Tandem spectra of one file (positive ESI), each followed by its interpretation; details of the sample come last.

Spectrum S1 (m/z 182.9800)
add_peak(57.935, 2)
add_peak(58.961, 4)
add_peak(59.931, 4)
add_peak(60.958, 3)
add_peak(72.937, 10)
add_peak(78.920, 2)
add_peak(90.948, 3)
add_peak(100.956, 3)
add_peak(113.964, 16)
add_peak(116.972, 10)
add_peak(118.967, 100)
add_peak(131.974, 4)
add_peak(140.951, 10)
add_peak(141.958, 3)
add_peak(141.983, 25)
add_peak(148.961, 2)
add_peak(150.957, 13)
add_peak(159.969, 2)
Reads as inorganic or metal-containing ion. (p = 0.80). It comes off at 4.6 min.

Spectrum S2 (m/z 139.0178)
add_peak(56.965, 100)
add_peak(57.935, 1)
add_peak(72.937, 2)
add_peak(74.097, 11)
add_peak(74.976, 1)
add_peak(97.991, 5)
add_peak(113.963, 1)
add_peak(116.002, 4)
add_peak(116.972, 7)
Reads as inorganic or metal-containing ion. (p = 0.80). It comes off at 4.7 min.

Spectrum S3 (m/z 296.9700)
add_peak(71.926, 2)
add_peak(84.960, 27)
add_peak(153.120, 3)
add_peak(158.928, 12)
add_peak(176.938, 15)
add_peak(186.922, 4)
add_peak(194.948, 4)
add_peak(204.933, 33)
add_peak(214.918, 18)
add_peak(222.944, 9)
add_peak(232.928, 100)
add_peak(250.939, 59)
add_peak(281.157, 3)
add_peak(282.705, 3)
Reads as inorganic or metal-containing ion. (p = 0.80). It comes off at 4.6 min.

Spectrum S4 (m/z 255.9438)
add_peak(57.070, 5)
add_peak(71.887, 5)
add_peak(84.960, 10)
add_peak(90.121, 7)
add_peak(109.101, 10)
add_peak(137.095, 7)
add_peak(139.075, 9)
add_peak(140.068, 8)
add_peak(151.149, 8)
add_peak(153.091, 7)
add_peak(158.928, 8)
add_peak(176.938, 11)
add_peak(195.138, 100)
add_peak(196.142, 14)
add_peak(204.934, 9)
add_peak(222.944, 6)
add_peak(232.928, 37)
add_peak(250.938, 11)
Reads as inorganic or metal-containing ion. (p = 0.80). It comes off at 4.8 min.

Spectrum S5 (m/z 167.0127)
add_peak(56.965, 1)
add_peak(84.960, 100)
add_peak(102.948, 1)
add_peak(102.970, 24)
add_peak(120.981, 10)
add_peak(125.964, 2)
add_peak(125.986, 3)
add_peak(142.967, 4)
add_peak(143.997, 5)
Reads as inorganic or metal-containing ion. (p = 0.80). It comes off at 4.6 min.

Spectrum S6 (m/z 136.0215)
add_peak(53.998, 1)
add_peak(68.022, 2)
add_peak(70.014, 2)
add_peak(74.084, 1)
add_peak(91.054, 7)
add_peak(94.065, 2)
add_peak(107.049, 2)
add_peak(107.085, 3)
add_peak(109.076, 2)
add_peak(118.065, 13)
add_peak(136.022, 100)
Ion formula probably C7H6NS+. This spectrum alone may not be enough to confirm it. It comes off at 4.6 min.

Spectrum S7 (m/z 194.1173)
add_peak(58.066, 20) C3H8N+ (C8H8O2 lost)
add_peak(70.942, 1)
add_peak(71.952, 37)
add_peak(89.962, 1)
add_peak(107.049, 4) C7H7O+ (C4H9NO lost)
add_peak(111.968, 8)
add_peak(112.967, 2)
add_peak(112.978, 12)
add_peak(129.979, 3)
add_peak(130.989, 15)
add_peak(135.044, 68) C8H7O2+ (C3H9N lost)
add_peak(136.047, 3)
add_peak(194.117, 100) precursor
Ion C11H16NO2+, likely [M]+ of C11H16NO2; structure open. (p = 0.81). It comes off at 4.6 min.
Structure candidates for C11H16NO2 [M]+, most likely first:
(4-carboxyphenyl)methyl-trimethylazanium, C[N+](C)(C)Cc1ccc(C(=O)O)cc1, p=0.48
(3-carboxyphenyl)methyl-trimethylazanium, C[N+](C)(C)Cc1cccc(C(=O)O)c1, p=0.03
not listed, p=0.49

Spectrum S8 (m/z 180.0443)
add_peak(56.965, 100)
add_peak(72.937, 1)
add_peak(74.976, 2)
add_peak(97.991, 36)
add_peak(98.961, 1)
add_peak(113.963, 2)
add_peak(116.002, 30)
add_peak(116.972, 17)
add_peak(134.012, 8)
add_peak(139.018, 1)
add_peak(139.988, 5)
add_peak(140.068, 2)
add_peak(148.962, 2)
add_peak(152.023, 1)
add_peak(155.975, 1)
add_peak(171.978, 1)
Probably not a sample metabolite as such: calcium adduct ion, CaC6H10N3O+. (p = 0.94). It comes off at 4.5 min.

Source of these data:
Instrument: Q Exactive
Run type: blank
Title: Fecal characterization test dataset
Keywords: feces
Repository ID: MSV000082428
